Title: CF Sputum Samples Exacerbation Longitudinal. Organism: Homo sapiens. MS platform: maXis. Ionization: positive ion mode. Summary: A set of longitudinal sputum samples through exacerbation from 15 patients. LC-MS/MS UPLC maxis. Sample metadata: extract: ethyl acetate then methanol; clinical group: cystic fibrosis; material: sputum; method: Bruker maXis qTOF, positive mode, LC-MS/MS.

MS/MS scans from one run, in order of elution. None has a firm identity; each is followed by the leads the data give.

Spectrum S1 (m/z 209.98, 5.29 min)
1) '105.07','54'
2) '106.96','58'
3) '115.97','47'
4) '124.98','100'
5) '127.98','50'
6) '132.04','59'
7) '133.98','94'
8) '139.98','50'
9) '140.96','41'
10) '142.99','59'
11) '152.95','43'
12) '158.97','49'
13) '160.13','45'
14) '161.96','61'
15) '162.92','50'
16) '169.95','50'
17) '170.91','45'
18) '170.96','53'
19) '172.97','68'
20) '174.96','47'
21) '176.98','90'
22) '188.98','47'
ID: Likely inorganic or metal-containing ion. Confidence 0.65.

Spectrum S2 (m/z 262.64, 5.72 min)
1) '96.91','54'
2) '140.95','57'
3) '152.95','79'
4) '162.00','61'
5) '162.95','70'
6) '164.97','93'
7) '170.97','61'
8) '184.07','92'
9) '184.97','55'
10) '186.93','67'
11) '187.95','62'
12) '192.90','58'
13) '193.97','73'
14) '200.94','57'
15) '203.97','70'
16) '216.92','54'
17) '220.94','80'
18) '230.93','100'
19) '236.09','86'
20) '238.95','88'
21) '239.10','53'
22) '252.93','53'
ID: Likely inorganic or metal-containing ion. Confidence 0.65.

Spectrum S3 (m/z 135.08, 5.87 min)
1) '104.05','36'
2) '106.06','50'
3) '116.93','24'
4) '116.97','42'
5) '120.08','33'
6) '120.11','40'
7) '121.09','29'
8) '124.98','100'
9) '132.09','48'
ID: Ion formula probably C9H11O+. May be an in-source fragment.
